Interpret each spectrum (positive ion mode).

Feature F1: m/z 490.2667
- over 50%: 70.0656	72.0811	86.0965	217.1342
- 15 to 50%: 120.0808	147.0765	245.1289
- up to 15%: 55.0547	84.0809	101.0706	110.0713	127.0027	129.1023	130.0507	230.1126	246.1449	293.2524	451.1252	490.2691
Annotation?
Ion C24H36N5O6+, likely [M+H]+ of C24H35N5O6; structure open. (p = 0.80). Retention time: 2.0 min.
Possible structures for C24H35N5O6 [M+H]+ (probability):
- CC(C)C(NC(=O)C(Cc1ccccc1)NC(=O)C1CCCN1)C(=O)NC(CCC(N)=O)C(=O)O (in silico), p=0.17
- not listed, p=0.83
Fragment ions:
- 490.2691 = precursor
- 246.1449 = C10H20N3O4+
- 245.1289 = C14H17N2O2+
- 217.1342 = C13H17N2O+
- 147.0765 = C5H11N2O3+
- 130.0507 = C5H8NO3+
- 129.1023 = C6H13N2O+
- 127.0027 = C5H3O4+
- 120.0808 = C8H10N+
- 110.0713 = C5H8N3+
- 101.0706 = C4H9N2O+
- 86.0965 = C5H12N+
- 84.0809 = C5H10N+
- 72.0811 = C4H10N+
- 70.0656 = C4H8N+
- 55.0547 = C4H7+

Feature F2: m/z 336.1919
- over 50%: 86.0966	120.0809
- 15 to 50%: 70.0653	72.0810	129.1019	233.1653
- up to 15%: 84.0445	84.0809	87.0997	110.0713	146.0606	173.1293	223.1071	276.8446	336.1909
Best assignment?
[M+H]+ of C17H25N3O4; a weak lead is Phe-Leu-Gly, CC(C)CC(NC(=O)C(N)Cc1ccccc1)C(=O)NCC(=O)O or something close to it. (p = 0.52). Retention time: 2.0 min.
Fragment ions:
- 336.1909 = precursor
- 233.1653 = C14H21N2O+
- 223.1071 = C11H15N2O3+
- 173.1293 = C8H17N2O2+
- 146.0606 = C9H8NO+
- 129.1019 = C6H13N2O+
- 120.0809 = C8H10N+
- 110.0713 = C5H8N3+
- 86.0966 = C5H12N+
- 84.0809 = C5H10N+
- 84.0445 = C4H6NO+
- 72.0810 = C4H10N+
- 70.0653 = C4H8N+

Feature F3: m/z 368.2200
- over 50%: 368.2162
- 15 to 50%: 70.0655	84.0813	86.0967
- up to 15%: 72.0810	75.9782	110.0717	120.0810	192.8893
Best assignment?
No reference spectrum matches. No confident formula. Low-mass fragments fit 120.0810 C8H10N+, 86.0967 C5H12N+, 84.0813 C5H10N+, 72.0810 C4H10N+, 70.0655 C4H8N+. Often a marker: 120.0810 (phenylalanine immonium), 86.0967 (leucine or isoleucine immonium), 84.0813 (lysine or pipecolate immonium); isomers are possible. Retention time: 1.9 min.

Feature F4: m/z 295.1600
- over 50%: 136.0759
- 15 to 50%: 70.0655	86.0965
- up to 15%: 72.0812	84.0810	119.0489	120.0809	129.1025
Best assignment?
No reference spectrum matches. Ranked ion formulas (unconfirmed): C10H23N4O6+ 0.13. Low-mass fragments fit 136.0759 C8H10NO+, 129.1025 C6H13N2O+, 120.0809 C8H10N+, 86.0965 C5H12N+, 84.0810 C5H10N+, 72.0812 C4H10N+, 70.0655 C4H8N+. Often a marker: 136.0759 (tyrosine immonium), 86.0965 (leucine or isoleucine immonium), 70.0655 (proline immonium); isomers are possible. Retention time: 2.1 min.

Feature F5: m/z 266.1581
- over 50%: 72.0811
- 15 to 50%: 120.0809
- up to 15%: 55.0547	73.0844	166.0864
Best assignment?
[M+H]+ of C14H20N2O3; probably Valylphenylalanine, CC(C)C(N)C(=O)NC(Cc1ccccc1)C(=O)O or a near isomer. Likely class: Carboxylic acids and derivatives. What was isolated is the M+1 isotope of that ion. (p = 0.71). Retention time: 1.4 min.

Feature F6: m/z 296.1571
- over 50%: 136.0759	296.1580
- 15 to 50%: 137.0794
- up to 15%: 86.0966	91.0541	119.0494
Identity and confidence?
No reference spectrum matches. No confident formula. Low-mass fragments fit 91.0541 C7H7+, 86.0966 C5H12N+. Retention time: 1.6 min.

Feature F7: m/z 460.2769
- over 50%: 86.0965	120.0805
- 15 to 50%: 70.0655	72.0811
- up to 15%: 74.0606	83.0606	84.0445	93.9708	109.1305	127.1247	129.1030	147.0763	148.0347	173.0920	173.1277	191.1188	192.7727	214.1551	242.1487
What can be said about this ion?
Composition C20H38N5O7+; not identified further. This scan alone may not settle the call. (p = 0.96). Retention time: 1.9 min.
Fragment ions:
- 214.1551 = C10H20N3O2+
- 191.1188 = C11H15N2O+
- 173.0920 = C7H13N2O3+
- 148.0347 = C3H6N3O4+
- 147.0763 = C5H11N2O3+
- 129.1030 = C6H13N2O+
- 120.0805 = C8H10N+
- 86.0965 = C5H12N+
- 84.0445 = C4H6NO+
- 83.0606 = C4H7N2+
- 74.0606 = C3H8NO+
- 72.0811 = C4H10N+
- 70.0655 = C4H8N+

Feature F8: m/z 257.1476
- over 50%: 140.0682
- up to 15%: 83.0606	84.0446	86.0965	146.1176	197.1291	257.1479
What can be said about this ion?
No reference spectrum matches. No confident formula. Low-mass fragments fit 146.1176 C7H16NO2+, 86.0965 C5H12N+. Retention time: 1.8 min.

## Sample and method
Source: Mus musculus
Acquired on: Q Exactive
Sample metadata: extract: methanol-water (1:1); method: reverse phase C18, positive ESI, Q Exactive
Data set: ABX 3D Mouse Plates 1-16
